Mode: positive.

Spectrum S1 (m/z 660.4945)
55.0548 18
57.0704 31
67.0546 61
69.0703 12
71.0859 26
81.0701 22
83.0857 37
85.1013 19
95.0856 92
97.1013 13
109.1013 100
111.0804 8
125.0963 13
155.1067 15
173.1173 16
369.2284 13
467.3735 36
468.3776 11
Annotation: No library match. No confident formula. Low-mass fragments fit 173.1173 C9H17O3+, 155.1067 C9H15O2+, 125.0963 C8H13O+, 111.0804 C7H11O+, 109.1013 C8H13+, 97.1013 C7H13+, 95.0856 C7H11+, 85.1013 C6H13+, 83.0857 C6H11+, 81.0701 C6H9+, 71.0859 C5H11+, 69.0703 C5H9+, 67.0546 C5H7+. Retention time: 466 s.

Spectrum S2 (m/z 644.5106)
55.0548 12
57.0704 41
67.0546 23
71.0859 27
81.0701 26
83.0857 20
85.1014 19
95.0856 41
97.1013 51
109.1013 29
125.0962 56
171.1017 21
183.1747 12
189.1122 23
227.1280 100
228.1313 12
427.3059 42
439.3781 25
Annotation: Ion formula probably C36H70NO8+. Retention time: 476 s.
Peak formulas, by exact mass: 55.0548: C4H7+; 57.0704: C4H9+; 67.0546: C5H7+; 71.0859: C5H11+; 81.0701: C6H9+; 83.0857: C6H11+; 85.1014: C6H13+; 95.0856: C7H11+; 97.1013: C7H13+; 109.1013: C8H13+; 125.0962: C8H13O+; 171.1017: C9H15O3+; 183.1747: C12H23O+; 189.1122: C9H17O4+; 227.1280: C12H19O4+; 427.3059: C24H43O6+; 439.3781: C27H51O4+

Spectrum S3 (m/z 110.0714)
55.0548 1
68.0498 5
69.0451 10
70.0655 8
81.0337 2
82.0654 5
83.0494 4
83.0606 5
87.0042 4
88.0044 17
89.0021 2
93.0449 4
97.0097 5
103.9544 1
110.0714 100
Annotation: Ion formula C5H8N3+; adduct and structure open. Retention time: 490 s.

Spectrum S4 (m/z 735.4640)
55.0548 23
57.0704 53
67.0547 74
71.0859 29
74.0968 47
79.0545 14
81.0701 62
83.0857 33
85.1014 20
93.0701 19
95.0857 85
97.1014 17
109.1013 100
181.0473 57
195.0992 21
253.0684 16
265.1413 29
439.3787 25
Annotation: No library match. No confident formula. Low-mass fragments fit 109.1013 C8H13+, 97.1014 C7H13+, 95.0857 C7H11+, 93.0701 C7H9+, 85.1014 C6H13+, 83.0857 C6H11+, 81.0701 C6H9+, 79.0545 C6H7+, 74.0968 C4H12N+, 71.0859 C5H11+, 67.0547 C5H7+. Retention time: 438 s.

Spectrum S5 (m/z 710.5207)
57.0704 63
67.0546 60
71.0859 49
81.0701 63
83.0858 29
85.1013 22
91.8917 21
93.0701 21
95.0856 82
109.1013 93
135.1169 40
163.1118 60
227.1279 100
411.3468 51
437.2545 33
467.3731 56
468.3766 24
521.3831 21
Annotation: Ion formula probably C40H72NO9+. Estimated probability 0.56. Retention time: 453 s.
Peak formulas, by exact mass: 57.0704: C4H9+; 67.0546: C5H7+; 71.0859: C5H11+; 81.0701: C6H9+; 83.0858: C6H11+; 85.1013: C6H13+; 93.0701: C7H9+; 95.0856: C7H11+; 109.1013: C8H13+; 135.1169: C10H15+; 163.1118: C11H15O+; 227.1279: C12H19O4+; 411.3468: C25H47O4+; 437.2545: C24H37O7+; 467.3731: C28H51O5+; 521.3831: C31H53O6+

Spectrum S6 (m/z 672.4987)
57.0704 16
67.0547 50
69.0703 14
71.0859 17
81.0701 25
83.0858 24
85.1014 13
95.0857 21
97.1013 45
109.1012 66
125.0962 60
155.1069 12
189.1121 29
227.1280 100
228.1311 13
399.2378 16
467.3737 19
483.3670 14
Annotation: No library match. Tentative formulas, best first: C37H71NO7P+ (89% of fragment height). Low-mass fragments fit 155.1069 C9H15O2+, 125.0962 C8H13O+, 109.1012 C8H13+, 97.1013 C7H13+, 95.0857 C7H11+, 85.1014 C6H13+, 83.0858 C6H11+, 81.0701 C6H9+, 71.0859 C5H11+, 69.0703 C5H9+, 67.0547 C5H7+. Retention time: 452 s.

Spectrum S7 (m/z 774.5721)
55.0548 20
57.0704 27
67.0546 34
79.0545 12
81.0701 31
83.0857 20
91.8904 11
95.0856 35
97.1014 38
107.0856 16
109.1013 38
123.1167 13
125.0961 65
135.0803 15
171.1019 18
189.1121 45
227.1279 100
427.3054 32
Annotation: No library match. No confident formula. Low-mass fragments fit 171.1019 C9H15O3+, 135.0803 C9H11O+, 125.0961 C8H13O+, 123.1167 C9H15+, 109.1013 C8H13+, 107.0856 C8H11+, 97.1014 C7H13+, 95.0856 C7H11+, 83.0857 C6H11+, 81.0701 C6H9+, 79.0545 C6H7+, 67.0546 C5H7+, 57.0704 C4H9+. Retention time: 481 s.

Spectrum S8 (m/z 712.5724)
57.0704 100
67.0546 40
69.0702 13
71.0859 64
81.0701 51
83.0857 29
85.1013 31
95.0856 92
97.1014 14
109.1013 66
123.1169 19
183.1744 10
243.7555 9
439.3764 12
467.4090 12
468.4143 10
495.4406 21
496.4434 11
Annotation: Ion formula probably C41H78NO8+. Estimated probability 0.60. Retention time: 472 s.
Peak formulas, by exact mass: 57.0704: C4H9+; 67.0546: C5H7+; 69.0702: C5H9+; 71.0859: C5H11+; 81.0701: C6H9+; 83.0857: C6H11+; 85.1013: C6H13+; 95.0856: C7H11+; 97.1014: C7H13+; 109.1013: C8H13+; 123.1169: C9H15+; 183.1744: C12H23O+; 467.4090: C29H55O4+; 495.4406: C31H59O4+

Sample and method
Species: Homo sapiens
Acquired on: Q Exactive
Material: human milk
Keywords: Human milk, Breastmilk
Accession: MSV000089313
